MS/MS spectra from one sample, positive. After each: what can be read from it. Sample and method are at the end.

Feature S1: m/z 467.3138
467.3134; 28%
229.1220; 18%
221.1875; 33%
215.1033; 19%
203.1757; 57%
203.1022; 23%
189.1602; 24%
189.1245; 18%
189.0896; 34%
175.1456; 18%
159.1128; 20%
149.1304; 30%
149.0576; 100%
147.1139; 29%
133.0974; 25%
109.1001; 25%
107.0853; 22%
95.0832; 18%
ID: Ion formula probably C30H43O4+. A better scan would help confirm this. Some main peaks are unassigned, so the spectrum may be mixed. Retention time: 6.1 min.

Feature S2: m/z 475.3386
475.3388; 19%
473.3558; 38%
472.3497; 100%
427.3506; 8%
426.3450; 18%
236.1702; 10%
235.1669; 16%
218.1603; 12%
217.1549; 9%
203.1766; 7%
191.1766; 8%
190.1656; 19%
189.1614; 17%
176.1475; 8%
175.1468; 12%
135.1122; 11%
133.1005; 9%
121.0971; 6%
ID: Ion formula probably C29H47O5+. A better scan would help confirm this. Some main peaks are unassigned, so the spectrum may be mixed. Retention time: 6.1 min.

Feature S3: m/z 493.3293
493.3269; 100% <C30H46NaO4+ (precursor)>
387.3264; 11% <C26H43O2+>
203.1754; 18%
189.1586; 12%
187.1454; 12%
181.1177; 16%
179.0659; 18%
165.0858; 11%
163.1476; 15% <C12H19+>
153.0874; 11%
147.1146; 18%
145.1017; 19%
139.0727; 10% <C6H12NaO2+>
123.1114; 12%
121.0981; 15%
109.0984; 23%
107.0830; 15%
95.0799; 11%
ID: Ion formula probably C30H46NaO4+. Confidence 0.58. Retention time: 6.2 min.

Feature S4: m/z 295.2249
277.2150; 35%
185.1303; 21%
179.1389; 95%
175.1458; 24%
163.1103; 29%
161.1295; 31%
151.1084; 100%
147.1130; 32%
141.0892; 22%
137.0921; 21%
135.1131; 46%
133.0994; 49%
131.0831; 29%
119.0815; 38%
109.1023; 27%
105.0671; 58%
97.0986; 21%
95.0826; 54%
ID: Ion formula probably C18H31O3+. A better scan would help confirm this. Some main peaks are unassigned, so the spectrum may be mixed. Retention time: 6.2 min.

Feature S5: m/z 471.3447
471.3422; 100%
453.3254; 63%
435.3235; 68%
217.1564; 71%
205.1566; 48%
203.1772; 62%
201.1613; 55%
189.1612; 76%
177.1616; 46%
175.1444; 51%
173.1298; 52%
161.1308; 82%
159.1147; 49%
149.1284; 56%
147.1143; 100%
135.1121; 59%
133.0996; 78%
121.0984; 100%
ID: Losses from the precursor: 2 H2O to 435.3235. Small ions: 149.1284 C6H17N2O2+, 135.1121 C5H15N2O2+. Formula: undetermined. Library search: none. Retention time: 6.2 min.

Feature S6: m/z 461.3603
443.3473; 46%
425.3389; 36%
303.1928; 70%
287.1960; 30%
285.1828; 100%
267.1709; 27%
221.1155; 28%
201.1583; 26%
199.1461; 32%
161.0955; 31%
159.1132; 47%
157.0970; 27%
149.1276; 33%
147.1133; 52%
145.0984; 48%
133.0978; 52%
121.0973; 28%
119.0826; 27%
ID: Ion formula C29H49O4+; adduct and structure open. A better scan would help confirm this. Some main peaks are unassigned, so the spectrum may be mixed. Retention time: 6.2 min.

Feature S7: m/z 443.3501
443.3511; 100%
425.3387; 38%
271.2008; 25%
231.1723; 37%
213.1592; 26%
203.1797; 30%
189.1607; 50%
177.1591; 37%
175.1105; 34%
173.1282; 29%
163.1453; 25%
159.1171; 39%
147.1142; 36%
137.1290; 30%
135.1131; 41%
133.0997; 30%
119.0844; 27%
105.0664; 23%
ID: Ion formula C29H47O3+; adduct and structure open. A better scan would help confirm this. Some main peaks are unassigned, so the spectrum may be mixed. Retention time: 6.3 min.

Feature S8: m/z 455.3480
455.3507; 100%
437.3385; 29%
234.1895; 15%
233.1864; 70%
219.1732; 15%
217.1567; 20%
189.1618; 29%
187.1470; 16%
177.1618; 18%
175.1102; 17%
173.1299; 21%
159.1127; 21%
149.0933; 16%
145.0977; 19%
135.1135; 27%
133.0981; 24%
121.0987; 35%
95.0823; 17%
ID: Ion formula probably C30H47O3+. Some main peaks are unassigned, so the spectrum may be mixed. Retention time: 6.3 min.

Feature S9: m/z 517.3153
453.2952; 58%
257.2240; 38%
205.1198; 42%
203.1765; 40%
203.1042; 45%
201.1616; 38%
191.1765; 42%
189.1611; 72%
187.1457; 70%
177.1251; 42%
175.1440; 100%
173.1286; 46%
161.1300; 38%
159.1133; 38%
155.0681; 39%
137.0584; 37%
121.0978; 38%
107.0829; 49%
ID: Ion formula probably C30H45O7+. A better scan would help confirm this. Some main peaks are unassigned, so the spectrum may be mixed. Retention time: 6.3 min.

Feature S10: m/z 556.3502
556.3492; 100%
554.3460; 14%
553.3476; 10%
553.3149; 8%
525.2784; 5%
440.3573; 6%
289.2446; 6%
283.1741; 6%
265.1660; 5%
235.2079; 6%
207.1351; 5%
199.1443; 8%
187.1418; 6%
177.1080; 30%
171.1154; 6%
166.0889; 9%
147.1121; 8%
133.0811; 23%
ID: Small ions: 147.1121 C6H15N2O2+. Formula: undetermined. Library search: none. Retention time: 6.3 min.

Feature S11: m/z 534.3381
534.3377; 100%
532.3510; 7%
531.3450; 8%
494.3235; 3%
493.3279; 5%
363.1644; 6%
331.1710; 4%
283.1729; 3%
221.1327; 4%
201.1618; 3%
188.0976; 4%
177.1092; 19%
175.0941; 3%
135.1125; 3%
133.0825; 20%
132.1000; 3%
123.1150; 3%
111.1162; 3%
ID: Small ions: 135.1125 C5H15N2O2+, 111.1162 C8H15+. Formula: undetermined. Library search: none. Retention time: 6.3 min.

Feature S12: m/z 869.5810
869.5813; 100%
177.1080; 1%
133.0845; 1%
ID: Ion formula probably C42H86NaO16+. Another ion of the same compound would help confirm this. Retention time: 6.4 min.

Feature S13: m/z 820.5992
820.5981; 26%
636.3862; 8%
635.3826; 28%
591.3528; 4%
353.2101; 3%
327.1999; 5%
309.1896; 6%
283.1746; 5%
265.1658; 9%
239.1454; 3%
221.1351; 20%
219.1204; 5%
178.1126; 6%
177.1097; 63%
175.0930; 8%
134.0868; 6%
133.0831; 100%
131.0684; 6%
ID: C40H86NO15+; most likely C40H82O15 as [M+NH4]+. No structure assigned. Some main peaks are unassigned, so the spectrum may be mixed. Retention time: 6.4 min.

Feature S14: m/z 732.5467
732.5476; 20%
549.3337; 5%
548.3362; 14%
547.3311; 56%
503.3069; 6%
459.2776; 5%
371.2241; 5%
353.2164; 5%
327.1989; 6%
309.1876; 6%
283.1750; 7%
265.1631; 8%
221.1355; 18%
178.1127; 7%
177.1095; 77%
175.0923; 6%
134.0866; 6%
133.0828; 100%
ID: Ion formula probably C36H78NO13+. A better scan would help confirm this. Some main peaks are unassigned, so the spectrum may be mixed. Retention time: 6.4 min.

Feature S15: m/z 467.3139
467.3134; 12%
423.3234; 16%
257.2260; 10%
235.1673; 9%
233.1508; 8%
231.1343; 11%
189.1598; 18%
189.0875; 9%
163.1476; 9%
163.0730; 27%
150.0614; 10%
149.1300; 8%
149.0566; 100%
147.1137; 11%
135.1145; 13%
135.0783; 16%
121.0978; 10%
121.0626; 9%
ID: Ion formula probably C30H43O4+. A better scan would help confirm this. Some main peaks are unassigned, so the spectrum may be mixed. Retention time: 6.5 min.

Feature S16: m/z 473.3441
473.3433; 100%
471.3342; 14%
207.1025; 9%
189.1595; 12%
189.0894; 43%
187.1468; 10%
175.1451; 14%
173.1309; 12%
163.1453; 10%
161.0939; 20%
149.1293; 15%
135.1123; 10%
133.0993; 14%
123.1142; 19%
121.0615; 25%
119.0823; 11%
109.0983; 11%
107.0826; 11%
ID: Small ions: 135.1123 C5H15N2O2+. Tentative formulas, best first: C24H50NaO7+, score 0.12. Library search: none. Retention time: 6.5 min.

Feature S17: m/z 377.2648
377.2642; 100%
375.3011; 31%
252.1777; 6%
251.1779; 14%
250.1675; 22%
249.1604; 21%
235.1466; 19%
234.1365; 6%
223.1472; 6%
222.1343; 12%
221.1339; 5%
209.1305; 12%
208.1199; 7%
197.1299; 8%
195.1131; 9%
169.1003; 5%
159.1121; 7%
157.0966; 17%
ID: Small ions: 169.1003 C13H13+. Formula: undetermined. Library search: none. Retention time: 6.6 min.

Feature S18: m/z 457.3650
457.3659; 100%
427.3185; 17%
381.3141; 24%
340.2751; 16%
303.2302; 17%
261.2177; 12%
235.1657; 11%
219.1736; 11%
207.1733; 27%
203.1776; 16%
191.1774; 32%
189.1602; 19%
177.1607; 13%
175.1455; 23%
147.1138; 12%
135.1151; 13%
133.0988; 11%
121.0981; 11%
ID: Ion formula C30H49O3+; adduct and structure open. A better scan would help confirm this. Retention time: 6.6 min.

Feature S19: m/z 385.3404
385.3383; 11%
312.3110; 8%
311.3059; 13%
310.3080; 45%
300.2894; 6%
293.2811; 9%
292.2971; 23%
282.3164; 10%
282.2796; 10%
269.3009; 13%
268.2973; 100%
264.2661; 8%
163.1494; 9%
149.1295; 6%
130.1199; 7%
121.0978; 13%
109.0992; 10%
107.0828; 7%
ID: Ion formula probably C22H45N2O3+. A better scan would help confirm this. Retention time: 6.6 min.

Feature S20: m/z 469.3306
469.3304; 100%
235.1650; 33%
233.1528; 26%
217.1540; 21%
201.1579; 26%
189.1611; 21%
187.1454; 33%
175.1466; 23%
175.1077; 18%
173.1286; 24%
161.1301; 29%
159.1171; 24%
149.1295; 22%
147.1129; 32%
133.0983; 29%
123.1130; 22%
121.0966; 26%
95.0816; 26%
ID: Ion formula C30H45O4+; adduct and structure open. Some main peaks are unassigned, so the spectrum may be mixed. Retention time: 6.6 min.

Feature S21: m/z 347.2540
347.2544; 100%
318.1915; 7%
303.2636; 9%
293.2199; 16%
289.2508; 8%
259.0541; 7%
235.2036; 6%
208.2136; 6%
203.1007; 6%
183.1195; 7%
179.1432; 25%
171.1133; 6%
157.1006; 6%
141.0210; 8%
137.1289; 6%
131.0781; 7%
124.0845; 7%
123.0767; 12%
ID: Ion formula probably C20H36NaO3+. Another ion of the same compound would help confirm this. Retention time: 6.6 min.

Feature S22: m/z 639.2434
639.2424; 100% <C35H35N4O8+ (precursor)>
637.3984; 7%
637.3610; 6%
623.2447; 8%
622.2375; 14%
621.2318; 47% <C35H33N4O7+>
607.2188; 7% <C34H31N4O7+>
590.2066; 10%
589.2025; 21%
580.2410; 7% <C34H34N3O6+>
579.2144; 7% <C34H31N2O7+>
565.2322; 7% <C34H33N2O6+>
563.2227; 9%
562.2203; 16%
561.2081; 19% <C30H31N3O8+•>
537.2438; 6%
201.1620; 6%
193.1228; 8% <C12H17O2+>
ID: Ion formula probably C35H35N4O8+. Confidence 0.83. Retention time: 6.7 min.

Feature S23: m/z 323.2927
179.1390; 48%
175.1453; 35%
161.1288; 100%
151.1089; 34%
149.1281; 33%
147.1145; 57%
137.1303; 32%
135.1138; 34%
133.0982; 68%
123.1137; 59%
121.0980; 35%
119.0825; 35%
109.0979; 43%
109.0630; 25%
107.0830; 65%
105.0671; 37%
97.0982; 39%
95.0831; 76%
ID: Ion formula probably C21H39O2+. A better scan would help confirm this. Some main peaks are unassigned, so the spectrum may be mixed. Retention time: 6.7 min.

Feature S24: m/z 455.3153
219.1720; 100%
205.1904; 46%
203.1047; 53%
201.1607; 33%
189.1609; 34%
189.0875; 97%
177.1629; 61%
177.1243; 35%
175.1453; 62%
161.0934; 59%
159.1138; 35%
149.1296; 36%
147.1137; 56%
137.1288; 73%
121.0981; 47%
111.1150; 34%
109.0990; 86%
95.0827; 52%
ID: Ion formula probably C29H43O4+. A better scan would help confirm this. Some main peaks are unassigned, so the spectrum may be mixed. Retention time: 6.7 min.

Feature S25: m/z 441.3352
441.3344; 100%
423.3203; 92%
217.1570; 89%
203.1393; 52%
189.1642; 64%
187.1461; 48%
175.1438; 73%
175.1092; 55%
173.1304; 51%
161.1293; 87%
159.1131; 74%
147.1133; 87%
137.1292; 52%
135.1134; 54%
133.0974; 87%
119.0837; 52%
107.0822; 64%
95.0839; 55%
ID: Ion formula C29H45O3+; adduct and structure open. Some main peaks are unassigned, so the spectrum may be mixed. Retention time: 6.7 min.

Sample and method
Species: Atta texana
Acquired on: maXis
Setting: fungus garden layer D
Extract: dichloromethane-methanol (2:1)
Material: fungus garden
Method: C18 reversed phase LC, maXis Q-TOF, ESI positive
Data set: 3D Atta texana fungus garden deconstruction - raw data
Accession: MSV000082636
